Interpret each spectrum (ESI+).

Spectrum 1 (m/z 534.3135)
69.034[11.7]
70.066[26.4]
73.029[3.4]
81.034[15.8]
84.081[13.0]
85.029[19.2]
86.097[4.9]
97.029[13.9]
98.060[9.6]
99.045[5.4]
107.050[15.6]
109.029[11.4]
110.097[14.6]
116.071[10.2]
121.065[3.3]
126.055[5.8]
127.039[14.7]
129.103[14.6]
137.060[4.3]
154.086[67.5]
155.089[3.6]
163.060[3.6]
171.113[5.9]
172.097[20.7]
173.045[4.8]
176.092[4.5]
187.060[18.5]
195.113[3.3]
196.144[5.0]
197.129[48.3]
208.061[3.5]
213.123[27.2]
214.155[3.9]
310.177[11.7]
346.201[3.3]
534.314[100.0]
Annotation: Fragments with one fitting formula: 172.097 C8H14NO3+, 154.086 C8H12NO2+, 129.103 C6H13N2O+, 127.039 C6H7O3+, 107.050 C7H7O+, 85.029 C4H5O2+, 81.034 C5H5O+, 70.066 C4H8N+. Candidate ion formulas, none certain: C23H44N5O9+ 0.34. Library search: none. Elutes at 1.5 min.

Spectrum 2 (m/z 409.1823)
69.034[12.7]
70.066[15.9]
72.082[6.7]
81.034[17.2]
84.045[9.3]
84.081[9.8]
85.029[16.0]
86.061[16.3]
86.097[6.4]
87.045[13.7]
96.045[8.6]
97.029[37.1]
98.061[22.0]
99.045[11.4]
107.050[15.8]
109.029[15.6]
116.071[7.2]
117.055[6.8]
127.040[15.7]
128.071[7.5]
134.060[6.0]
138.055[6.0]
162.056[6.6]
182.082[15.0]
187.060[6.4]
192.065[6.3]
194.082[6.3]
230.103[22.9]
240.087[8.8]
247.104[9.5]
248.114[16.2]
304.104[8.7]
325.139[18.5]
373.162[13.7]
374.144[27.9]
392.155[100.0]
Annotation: Losses from the precursor: 2 H2O to 373.162. Best ion formula, uncertain: C16H29N2O10+. Elutes at 1.6 min.
Structure candidates for C16H25NO10 [M+NH4]+, most likely first: Proacaciberin, C=C(C)C(C#N)OC1OC(COC2OCC(O)C(O)C2O)C(O)C(O)C1O, p=0.14; something else, p=0.86

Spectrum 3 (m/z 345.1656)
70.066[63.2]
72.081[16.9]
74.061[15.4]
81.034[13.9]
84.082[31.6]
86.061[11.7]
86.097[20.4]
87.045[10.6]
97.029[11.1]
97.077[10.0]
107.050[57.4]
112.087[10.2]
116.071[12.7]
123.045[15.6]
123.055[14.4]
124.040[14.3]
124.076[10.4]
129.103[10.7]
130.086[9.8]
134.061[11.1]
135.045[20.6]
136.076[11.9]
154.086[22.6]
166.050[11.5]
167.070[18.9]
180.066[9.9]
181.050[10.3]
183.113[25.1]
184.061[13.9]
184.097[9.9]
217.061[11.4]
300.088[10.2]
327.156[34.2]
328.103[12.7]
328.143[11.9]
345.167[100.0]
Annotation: Losses from the precursor: H2O to 327.156, C6H10O5 to 183.113. Assigned ions: 107.050 C7H7O+, 70.066 C4H8N+. Best ion formula, uncertain: C15H25N2O7+. Elutes at 1.5 min.

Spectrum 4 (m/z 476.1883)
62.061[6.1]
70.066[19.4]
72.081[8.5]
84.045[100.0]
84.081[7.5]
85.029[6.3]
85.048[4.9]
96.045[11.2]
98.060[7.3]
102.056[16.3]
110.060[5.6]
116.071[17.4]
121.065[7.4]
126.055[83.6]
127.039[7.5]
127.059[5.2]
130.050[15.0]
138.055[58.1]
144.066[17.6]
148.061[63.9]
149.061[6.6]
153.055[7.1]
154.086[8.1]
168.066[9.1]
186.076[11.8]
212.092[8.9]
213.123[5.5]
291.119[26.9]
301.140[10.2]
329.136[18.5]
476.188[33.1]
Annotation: [M+H]+ of C19H29N3O11; probably (anNAM)-Ae, CC(=O)NC1C2OCC(O2)C(O)C1OC(C)C(=O)NC(C)C(=O)NC(CCC(=O)O)C(=O)O or a near isomer. Class: Carboxylic acids and derivatives. Elutes at 1.6 min.
Structure candidates, most likely first: (anNAM)-Ae, CC(=O)NC1C2OCC(O2)C(O)C1OC(C)C(=O)NC(C)C(=O)NC(CCC(=O)O)C(=O)O as [M+H]+, p=0.27; CC(=O)NC1C(O)OC(CO)C(O)C1OC(C)C(=O)NC(C)C(=O)NC(CCC(=O)O)C(=O)O as [M+H-H2O]+, p=0.16; something else, p=0.57

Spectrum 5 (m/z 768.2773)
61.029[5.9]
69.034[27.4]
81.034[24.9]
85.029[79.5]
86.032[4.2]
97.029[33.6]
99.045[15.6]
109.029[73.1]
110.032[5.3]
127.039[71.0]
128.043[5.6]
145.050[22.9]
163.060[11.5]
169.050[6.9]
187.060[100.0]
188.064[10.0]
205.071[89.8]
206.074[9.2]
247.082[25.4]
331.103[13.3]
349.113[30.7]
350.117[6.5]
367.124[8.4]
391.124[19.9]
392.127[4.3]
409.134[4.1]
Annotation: Tentatively CC(=O)OCC1OC(O)C(O)C(OC2OC(CO)C(O)C(OC3OC(CO)C(O)C(OC(C)=O)C3OC3OC(CO)C(O)C(O)C3O)C2O)C1O or a related isomer (C28H46O23, [M+NH4]+). Class: Organooxygen compounds. Elutes at 1.7 min.

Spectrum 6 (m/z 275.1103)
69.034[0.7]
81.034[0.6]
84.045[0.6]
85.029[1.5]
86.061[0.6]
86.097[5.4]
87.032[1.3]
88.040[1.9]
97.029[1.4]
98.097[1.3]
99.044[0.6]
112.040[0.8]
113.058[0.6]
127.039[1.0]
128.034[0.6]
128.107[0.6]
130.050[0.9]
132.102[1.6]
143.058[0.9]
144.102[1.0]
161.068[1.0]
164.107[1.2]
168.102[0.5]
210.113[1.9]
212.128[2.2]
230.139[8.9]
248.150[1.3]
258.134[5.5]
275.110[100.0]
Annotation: Fragments with one fitting formula: 144.102 C7H14NO2+, 132.102 C6H14NO2+, 130.050 C5H8NO3+, 98.097 C6H12N+, 97.029 C5H5O2+, 88.040 C3H6NO2+, 86.097 C5H12N+, 85.029 C4H5O2+. Formula: undetermined. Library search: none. Elutes at 1.7 min.

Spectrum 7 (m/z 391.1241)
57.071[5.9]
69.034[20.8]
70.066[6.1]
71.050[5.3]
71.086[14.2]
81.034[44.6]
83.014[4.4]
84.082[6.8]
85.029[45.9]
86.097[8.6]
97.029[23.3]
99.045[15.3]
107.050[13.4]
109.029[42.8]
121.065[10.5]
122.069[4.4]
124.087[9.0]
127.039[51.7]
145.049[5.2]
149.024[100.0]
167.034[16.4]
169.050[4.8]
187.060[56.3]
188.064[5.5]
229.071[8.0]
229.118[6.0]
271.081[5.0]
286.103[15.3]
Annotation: Fragment formulas: 187.060 C8H11O5+, 149.024 C8H5O3+, 127.039 C6H7O3+, 85.029 C4H5O2+. C16H23O11+; most likely C16H22O11 as [M+H]+. No structure assigned. Elutes at 1.7 min.

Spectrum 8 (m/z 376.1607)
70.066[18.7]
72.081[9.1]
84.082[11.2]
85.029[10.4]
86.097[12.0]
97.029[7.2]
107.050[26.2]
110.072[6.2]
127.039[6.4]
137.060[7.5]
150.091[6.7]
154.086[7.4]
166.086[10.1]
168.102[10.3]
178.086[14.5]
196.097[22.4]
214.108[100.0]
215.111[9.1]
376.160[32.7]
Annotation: Losses from the precursor: C6H10O5 to 214.108, C6H12O6 to 196.097. Main product ions: 214.108 C10H16NO4+, 196.097 C10H14NO3+, 107.050 C7H7O+, 70.066 C4H8N+. C16H26NO9+; most likely C16H25NO9 as [M+H]+. No structure assigned. Elutes at 1.7 min.

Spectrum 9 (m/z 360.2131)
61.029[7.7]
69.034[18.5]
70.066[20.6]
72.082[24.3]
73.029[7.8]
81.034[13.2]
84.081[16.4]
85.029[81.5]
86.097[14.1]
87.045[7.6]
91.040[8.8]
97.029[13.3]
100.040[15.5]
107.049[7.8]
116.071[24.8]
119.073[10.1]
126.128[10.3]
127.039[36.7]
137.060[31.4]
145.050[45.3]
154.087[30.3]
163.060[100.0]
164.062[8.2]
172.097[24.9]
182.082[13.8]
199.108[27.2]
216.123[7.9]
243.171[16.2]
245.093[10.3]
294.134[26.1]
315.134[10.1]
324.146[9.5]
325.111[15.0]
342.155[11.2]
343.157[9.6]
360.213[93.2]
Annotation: Assigned ions: 163.060 C6H11O5+, 145.050 C6H9O4+, 127.039 C6H7O3+, 85.029 C4H5O2+. Best ion formula, uncertain: C16H30N3O6+. Elutes at 1.6 min.

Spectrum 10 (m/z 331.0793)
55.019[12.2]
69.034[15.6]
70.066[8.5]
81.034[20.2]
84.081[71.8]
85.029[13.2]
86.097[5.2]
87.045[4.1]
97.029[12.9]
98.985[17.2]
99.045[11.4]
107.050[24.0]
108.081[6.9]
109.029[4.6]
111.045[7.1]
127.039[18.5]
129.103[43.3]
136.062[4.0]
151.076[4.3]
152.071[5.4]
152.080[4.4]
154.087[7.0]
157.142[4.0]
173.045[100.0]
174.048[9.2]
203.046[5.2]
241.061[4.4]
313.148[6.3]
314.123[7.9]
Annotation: Fragments with one fitting formula: 129.103 C6H13N2O+, 127.039 C6H7O3+, 107.050 C7H7O+, 97.029 C5H5O2+, 85.029 C4H5O2+, 84.081 C5H10N+, 81.034 C5H5O+, 69.034 C4H5O+. Formula: undetermined. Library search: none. Elutes at 1.7 min.

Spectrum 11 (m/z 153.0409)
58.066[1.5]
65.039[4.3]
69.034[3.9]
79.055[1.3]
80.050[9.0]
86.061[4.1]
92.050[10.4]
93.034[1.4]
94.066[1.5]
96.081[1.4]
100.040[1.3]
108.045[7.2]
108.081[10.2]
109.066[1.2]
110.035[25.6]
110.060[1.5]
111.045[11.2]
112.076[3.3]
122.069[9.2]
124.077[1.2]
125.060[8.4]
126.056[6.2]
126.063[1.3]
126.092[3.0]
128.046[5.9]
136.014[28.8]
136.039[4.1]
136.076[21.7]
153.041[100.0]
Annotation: Losses from the precursor: NH3 to 136.014, HNCO to 110.035. C5H5N4O2+; most likely C5H4N4O2 as [M+H]+. No structure assigned. Elutes at 1.6 min.

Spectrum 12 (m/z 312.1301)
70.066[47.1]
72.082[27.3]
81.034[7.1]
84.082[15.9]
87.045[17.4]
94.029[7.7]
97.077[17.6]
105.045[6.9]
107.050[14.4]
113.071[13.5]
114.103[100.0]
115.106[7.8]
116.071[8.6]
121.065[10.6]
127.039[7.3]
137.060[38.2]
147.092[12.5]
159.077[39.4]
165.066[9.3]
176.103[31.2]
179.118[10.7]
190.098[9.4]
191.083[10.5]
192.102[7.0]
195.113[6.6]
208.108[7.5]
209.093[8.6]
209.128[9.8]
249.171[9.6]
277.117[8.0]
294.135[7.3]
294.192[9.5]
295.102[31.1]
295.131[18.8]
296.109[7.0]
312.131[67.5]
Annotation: Fragments with one fitting formula: 159.077 C6H11N2O3+, 121.065 C8H9O+, 114.103 C5H12N3+, 113.071 C5H9N2O+, 107.050 C7H7O+, 97.077 C5H9N2+, 87.045 C4H7O2+, 84.082 C5H10N+. Formula: undetermined. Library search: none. Elutes at 1.6 min.

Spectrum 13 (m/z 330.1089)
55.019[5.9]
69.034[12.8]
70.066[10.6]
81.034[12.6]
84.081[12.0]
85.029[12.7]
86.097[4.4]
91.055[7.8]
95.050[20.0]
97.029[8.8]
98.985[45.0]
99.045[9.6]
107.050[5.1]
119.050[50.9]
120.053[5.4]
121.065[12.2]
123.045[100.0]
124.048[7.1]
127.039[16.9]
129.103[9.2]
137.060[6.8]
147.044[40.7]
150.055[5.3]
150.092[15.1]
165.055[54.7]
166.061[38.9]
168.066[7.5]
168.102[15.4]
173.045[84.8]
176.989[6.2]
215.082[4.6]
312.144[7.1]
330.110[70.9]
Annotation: Candidate ion formulas, none certain: C16H16N3O5+ 0.63. The first would be C16H15N3O5 as [M+H]+. If C16H16N3O5+: fragment formulas: 173.045 C7H9O5+, 166.061 C7H8N3O2+, 165.055 C9H9O3+, 147.044 C9H7O2+, 123.045 C7H7O2+, 119.050 C8H7O+. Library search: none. Elutes at 1.6 min.

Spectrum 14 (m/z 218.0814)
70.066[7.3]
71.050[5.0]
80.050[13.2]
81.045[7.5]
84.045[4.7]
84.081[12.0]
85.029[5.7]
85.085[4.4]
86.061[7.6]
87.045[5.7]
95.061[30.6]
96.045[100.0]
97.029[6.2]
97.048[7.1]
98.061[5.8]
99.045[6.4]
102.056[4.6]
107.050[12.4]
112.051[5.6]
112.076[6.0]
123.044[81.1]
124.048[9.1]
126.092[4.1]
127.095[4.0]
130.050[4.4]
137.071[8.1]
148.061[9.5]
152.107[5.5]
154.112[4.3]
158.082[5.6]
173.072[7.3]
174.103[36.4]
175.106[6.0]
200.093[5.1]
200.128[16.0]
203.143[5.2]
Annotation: Best ion formula, uncertain: C12H12NO3+. This spectrum alone may not be enough to confirm it. Elutes at 1.7 min.

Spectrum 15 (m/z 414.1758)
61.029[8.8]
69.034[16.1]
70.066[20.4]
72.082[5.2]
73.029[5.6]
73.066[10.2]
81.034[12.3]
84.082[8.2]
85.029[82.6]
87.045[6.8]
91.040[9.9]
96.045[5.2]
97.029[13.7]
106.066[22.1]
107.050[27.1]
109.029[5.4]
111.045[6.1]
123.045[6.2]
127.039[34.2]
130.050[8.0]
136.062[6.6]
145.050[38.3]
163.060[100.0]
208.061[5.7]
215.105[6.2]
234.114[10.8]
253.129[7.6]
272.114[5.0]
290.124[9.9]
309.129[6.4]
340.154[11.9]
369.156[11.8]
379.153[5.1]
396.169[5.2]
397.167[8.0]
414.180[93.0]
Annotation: Losses from the precursor: CH3NO to 369.156, C6H12O6 to 234.114. Fragments with one fitting formula: 145.050 C6H9O4+, 127.039 C6H7O3+, 107.050 C7H7O+, 106.066 C7H8N+, 97.029 C5H5O2+, 85.029 C4H5O2+, 81.034 C5H5O+, 73.066 C4H9O+. Candidate ion formulas, none certain: C19H28NO9+ 0.85. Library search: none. Elutes at 1.5 min.

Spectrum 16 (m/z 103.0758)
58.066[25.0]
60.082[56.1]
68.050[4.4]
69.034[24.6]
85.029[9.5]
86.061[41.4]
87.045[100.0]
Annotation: Best ion formula, uncertain: C5H11O2+. Elutes at 1.7 min.

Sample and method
Species: Cyrtopodium glutiniferum
Mass spectrometer: Q Exactive Plus
Preparation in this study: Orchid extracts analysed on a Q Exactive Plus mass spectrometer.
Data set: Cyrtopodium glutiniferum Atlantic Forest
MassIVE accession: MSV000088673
